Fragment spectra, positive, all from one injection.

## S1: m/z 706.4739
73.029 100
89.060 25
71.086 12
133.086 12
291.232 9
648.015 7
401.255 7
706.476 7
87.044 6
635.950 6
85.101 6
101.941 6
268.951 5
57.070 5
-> Likely formula C36H64O12 ([M+NH4]+, ion C36H68NO12+). A better scan would help confirm this. Eluted at 7.1 min.
Chance of each structure for C36H64O12 [M+NH4]+: CCCCCCCCCc1ccc(OCCOCCOCCOCCOCCOCCOCCOCCOCCOCCOC=O)cc1 (in silico): 0.12; CCCCCCCCCc1ccc(OCCOCCOCCOCCOCCOCCOCCOCCOCCOCC(=O)OC)cc1: 0.06; CCCCCCCCCc1ccc(OCCOCCOCCOCCOCCOCCOCCOCCOCCOCCC(=O)O)cc1: 0.06; none of these: 0.76
Assigned peaks: m/z 57.070 C4H9+; m/z 71.086 C5H11+; m/z 73.029 C3H5O2+; m/z 85.101 C6H13+; m/z 87.044 C4H7O2+; m/z 89.060 C4H9O2+; m/z 133.086 C6H13O3+; m/z 291.232 C19H31O2+; m/z 401.255 C21H37O7+; m/z 706.476 C36H68NO12+ precursor

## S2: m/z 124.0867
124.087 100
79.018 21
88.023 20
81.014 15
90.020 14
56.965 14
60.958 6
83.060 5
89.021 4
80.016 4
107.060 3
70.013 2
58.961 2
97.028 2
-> Best ion formula, uncertain: C6H10N3+. Eluted at 7.2 min.

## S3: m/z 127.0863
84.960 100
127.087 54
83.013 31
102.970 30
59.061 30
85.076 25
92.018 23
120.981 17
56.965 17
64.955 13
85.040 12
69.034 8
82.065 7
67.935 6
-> Likely formula C6H10N2O ([M+H]+, ion C6H11N2O+). Much of the strong signal is not assigned to this ion. Eluted at 7.2 min.

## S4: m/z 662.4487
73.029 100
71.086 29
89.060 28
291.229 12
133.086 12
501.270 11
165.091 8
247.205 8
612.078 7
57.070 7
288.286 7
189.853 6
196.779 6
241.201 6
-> Likely formula C34H60O11 ([M+NH4]+, ion C34H64NO11+). Class: Benzene and substituted derivatives. Eluted at 7.2 min.
Chance of each structure for C34H60O11 [M+NH4]+: CCCCCCCCCc1ccc(OCCOCCOCCOCCOCCOCCOCCOCCOCCOC=O)cc1 (in silico): 0.14; CCCCCCCCCc1ccc(OCCOCCOCCOCCOCCOCCOCCOCCOCCC(=O)O)cc1: 0.13; CCCCCCCCCc1ccc(OCCOCCOCCOCCOCCOCCOCCOCCOCC(=O)OC)cc1: 0.05; none of these: 0.68
Assigned peaks: m/z 57.070 C4H9+; m/z 71.086 C5H11+; m/z 73.029 C3H5O2+; m/z 89.060 C4H9O2+; m/z 133.086 C6H13O3+; m/z 165.091 C10H13O2+; m/z 247.205 C17H27O+

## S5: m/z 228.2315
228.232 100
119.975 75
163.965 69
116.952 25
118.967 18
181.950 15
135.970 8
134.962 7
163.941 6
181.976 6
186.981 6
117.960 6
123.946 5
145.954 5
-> Likely inorganic or metal-containing ion. Eluted at 7.2 min.

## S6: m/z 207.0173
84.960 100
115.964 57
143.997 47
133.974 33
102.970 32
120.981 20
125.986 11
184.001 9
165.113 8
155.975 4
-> Likely inorganic or metal-containing ion. Eluted at 7.3 min.

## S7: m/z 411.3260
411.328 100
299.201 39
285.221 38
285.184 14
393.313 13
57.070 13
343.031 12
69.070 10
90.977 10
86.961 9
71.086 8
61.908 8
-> Best ion formula, uncertain: C28H43O2+. Eluted at 7.3 min.
Chance of each structure for C28H42O2 [M+H]+: CC1=C(C)C(=O)c2cc(CCCC(C)CCCC(C)CCCC(C)C)ccc2C1=O: 0.11; none of these: 0.89
Assigned peaks: m/z 57.070 C4H9+; m/z 69.070 C5H9+; m/z 71.086 C5H11+; m/z 285.221 C20H29O+; m/z 299.201 C20H27O2+; m/z 411.328 C28H43O2+ precursor

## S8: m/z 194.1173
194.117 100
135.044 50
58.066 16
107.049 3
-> Tentatively (4-carboxyphenyl)methyl-trimethylazanium, C[N+](C)(C)Cc1ccc(C(=O)O)cc1 (C11H16NO2, [M]+). Eluted at 7.3 min.
Chance of each structure for C11H16NO2 [M]+: (4-carboxyphenyl)methyl-trimethylazanium, C[N+](C)(C)Cc1ccc(C(=O)O)cc1: 0.58; (3-carboxyphenyl)methyl-trimethylazanium, C[N+](C)(C)Cc1cccc(C(=O)O)c1: 0.06; none of these: 0.36
Assigned peaks: m/z 58.066 C3H8N+; m/z 107.049 C7H7O+ loss of C4H9NO; m/z 135.044 C8H7O2+ loss of C3H9N; m/z 194.117 C11H16NO2+ precursor

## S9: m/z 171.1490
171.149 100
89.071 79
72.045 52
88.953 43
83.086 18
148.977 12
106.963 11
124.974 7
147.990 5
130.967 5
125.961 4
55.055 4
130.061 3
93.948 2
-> Tentatively 3-Cyclohexyl-1,1-dimethylurea, CN(C)C(=O)NC1CCCCC1 (C9H18N2O, [M+H]+). Eluted at 7.3 min.
Chance of each structure for C9H18N2O [M+H]+: 3-Cyclohexyl-1,1-dimethylurea, CN(C)C(=O)NC1CCCCC1: 0.54; none of these: 0.46
Assigned peaks: m/z 55.055 C4H7+; m/z 72.045 C3H6NO+ loss of C6H13N; m/z 83.086 C6H11+ loss of C3H8N2O; m/z 89.071 C3H9N2O+ loss of C6H10; m/z 171.149 C9H19N2O+ precursor

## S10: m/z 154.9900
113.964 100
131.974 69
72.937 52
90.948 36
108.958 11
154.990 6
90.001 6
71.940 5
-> Likely inorganic or metal-containing ion. Eluted at 7.4 min.

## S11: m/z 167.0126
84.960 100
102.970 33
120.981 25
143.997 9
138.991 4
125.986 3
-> Likely inorganic or metal-containing ion. Eluted at 7.4 min.

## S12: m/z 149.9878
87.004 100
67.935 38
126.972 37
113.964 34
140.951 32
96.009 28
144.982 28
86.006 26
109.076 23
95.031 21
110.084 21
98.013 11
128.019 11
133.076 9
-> Likely inorganic or metal-containing ion. A better scan would help confirm this. Eluted at 7.4 min.

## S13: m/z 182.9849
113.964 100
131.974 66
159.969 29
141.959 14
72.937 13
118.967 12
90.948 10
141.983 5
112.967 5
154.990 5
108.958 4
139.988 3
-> Likely inorganic or metal-containing ion. Eluted at 7.4 min.

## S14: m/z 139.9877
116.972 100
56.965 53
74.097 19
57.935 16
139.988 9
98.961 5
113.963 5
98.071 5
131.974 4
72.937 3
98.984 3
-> Likely inorganic or metal-containing ion. Eluted at 7.4 min.

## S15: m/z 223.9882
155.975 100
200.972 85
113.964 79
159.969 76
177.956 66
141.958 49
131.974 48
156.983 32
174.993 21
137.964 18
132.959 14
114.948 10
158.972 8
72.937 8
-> Likely inorganic or metal-containing ion. Eluted at 7.4 min.

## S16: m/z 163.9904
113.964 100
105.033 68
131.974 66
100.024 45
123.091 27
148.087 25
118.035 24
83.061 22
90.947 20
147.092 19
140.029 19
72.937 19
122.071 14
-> Likely inorganic or metal-containing ion. Eluted at 7.4 min.

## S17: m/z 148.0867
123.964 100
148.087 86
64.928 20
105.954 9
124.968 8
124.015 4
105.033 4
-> Best ion formula, uncertain: C8H10N3+. The call may need more than this one scan. Much of the strong signal is not assigned to this ion. Eluted at 7.5 min.

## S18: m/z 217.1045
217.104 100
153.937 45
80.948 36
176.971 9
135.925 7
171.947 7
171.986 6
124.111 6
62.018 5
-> Likely inorganic or metal-containing ion. Eluted at 7.5 min.

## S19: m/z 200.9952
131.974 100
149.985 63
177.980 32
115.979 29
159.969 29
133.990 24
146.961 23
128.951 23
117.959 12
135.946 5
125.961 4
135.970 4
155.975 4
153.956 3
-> Likely inorganic or metal-containing ion. Eluted at 7.5 min.

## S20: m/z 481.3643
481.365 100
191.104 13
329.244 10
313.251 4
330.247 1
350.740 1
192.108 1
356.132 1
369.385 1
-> Likely formula C30H50O3 ([M+Na]+, ion C30H50NaO3+). Eluted at 7.5 min.
Assigned peaks: m/z 191.104 C10H16NaO2+; m/z 313.251 C20H34NaO+; m/z 329.244 C20H34NaO2+; m/z 481.365 C30H50NaO3+ precursor

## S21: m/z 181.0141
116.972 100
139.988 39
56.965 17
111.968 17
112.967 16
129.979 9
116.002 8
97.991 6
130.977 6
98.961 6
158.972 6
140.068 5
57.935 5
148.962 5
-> Likely inorganic or metal-containing ion. Eluted at 7.5 min.

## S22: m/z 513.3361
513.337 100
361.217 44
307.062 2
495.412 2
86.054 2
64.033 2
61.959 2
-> Tentative formulas, best first: C35H45O3+, score 0.36. Eluted at 7.5 min.

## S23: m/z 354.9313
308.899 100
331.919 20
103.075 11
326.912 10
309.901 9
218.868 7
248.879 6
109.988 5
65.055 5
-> Likely inorganic or metal-containing ion. Eluted at 7.6 min.

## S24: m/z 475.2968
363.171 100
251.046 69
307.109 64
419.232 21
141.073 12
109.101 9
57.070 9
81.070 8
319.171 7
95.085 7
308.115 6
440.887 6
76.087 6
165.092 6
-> Tentatively bis(2,4-ditert-butylphenyl) hydrogen phosphate, CC(C)(C)c1ccc(OP(=O)(O)Oc2ccc(C(C)(C)C)cc2C(C)(C)C)c(C(C)(C)C)c1 (C28H43O4P, [M+H]+). Class: Organic phosphoric acids and derivatives. Eluted at 7.6 min.
Chance of each structure for C28H43O4P [M+H]+: bis(2,4-ditert-butylphenyl) hydrogen phosphate, CC(C)(C)c1ccc(OP(=O)(O)Oc2ccc(C(C)(C)C)cc2C(C)(C)C)c(C(C)(C)C)c1: 0.56; none of these: 0.44
Assigned peaks: m/z 57.070 C4H9+; m/z 81.070 C6H9+; m/z 95.085 C7H11+; m/z 109.101 C8H13+; m/z 251.046 C12H12O4P+; m/z 307.109 C16H20O4P+; m/z 363.171 C20H28O4P+

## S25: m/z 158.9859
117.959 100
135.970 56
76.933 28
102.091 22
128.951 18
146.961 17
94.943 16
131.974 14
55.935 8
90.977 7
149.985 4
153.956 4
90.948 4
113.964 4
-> Likely inorganic or metal-containing ion. Eluted at 7.7 min.

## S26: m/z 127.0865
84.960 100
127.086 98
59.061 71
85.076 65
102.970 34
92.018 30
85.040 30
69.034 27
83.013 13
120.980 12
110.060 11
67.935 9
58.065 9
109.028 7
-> Likely formula C6H10N2O ([M+H]+, ion C6H11N2O+). Eluted at 7.7 min.
Chance of each structure for C6H10N2O [M+H]+: 2,4-dimethyl-4,5-dihydro-1H-pyrimidin-6-one, CC1=NC(C)CC(=O)N1: 0.40; 1,4-dimethyl-4,5-dihydropyrimidin-6-one, CC1CC(=O)N(C)C=N1: 0.05; none of these: 0.55
Assigned peaks: m/z 58.065 C3H8N+ loss of C3H3NO; m/z 59.061 C2H7N2+ loss of C4H4O; m/z 69.034 C4H5O+ loss of C2H6N2; m/z 85.040 C3H5N2O+ loss of C3H6; m/z 85.076 C4H9N2+ loss of C2H2O; m/z 110.060 C6H8NO+ loss of NH3; m/z 127.086 C6H11N2O+ precursor

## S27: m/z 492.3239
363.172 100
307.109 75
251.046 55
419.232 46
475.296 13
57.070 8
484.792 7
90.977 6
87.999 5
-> Tentatively bis(2,4-ditert-butylphenyl) hydrogen phosphate, CC(C)(C)c1ccc(OP(=O)(O)Oc2ccc(C(C)(C)C)cc2C(C)(C)C)c(C(C)(C)C)c1 (C28H43O4P, [M+NH4]+). Class: Organic phosphoric acids and derivatives. Eluted at 7.7 min.
Chance of each structure for C28H43O4P [M+NH4]+: bis(2,4-ditert-butylphenyl) hydrogen phosphate, CC(C)(C)c1ccc(OP(=O)(O)Oc2ccc(C(C)(C)C)cc2C(C)(C)C)c(C(C)(C)C)c1: 0.64; bis(2,6-ditert-butylphenyl) hydrogen phosphate, CC(C)(C)c1cccc(C(C)(C)C)c1OP(=O)(O)Oc1c(C(C)(C)C)cccc1C(C)(C)C: 0.04; bis(3,5-ditert-butylphenyl) hydrogen phosphate, CC(C)(C)c1cc(OP(=O)(O)Oc2cc(C(C)(C)C)cc(C(C)(C)C)c2)cc(C(C)(C)C)c1: 0.03; none of these: 0.29
Assigned peaks: m/z 57.070 C4H9+; m/z 251.046 C12H12O4P+; m/z 307.109 C16H20O4P+; m/z 363.172 C20H28O4P+; m/z 475.296 C28H44O4P+ loss of NH3

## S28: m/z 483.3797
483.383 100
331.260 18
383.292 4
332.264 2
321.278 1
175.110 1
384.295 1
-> Best ion formula, uncertain: C30H52NaO3+. A better scan would help confirm this. Eluted at 7.7 min.
Chance of each structure for C30H52O3 [M+Na]+: Protopanaxadiol, CC(C)=CCCC(C)(O)C1CCC2(C)C1C(O)CC1C3(C)CCC(O)C(C)(C)C3CCC12C: 0.30; none of these: 0.70
Assigned peaks: m/z 175.110 C10H16NaO+; m/z 321.278 C21H37O2+; m/z 331.260 C20H36NaO2+; m/z 383.292 C24H40NaO2+; m/z 483.383 C30H52NaO3+ precursor

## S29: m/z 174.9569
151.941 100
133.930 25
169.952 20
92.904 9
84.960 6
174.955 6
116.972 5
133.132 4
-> Likely inorganic or metal-containing ion. Eluted at 7.8 min.

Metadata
Organism: Rattus norvegicus
Acquired on: maXis
Preparation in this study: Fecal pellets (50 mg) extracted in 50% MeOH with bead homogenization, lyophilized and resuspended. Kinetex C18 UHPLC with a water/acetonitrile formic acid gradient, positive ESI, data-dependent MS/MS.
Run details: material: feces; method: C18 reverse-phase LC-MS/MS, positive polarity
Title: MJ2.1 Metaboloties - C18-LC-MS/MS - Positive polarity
Keywords: MJ2.1 metabolites
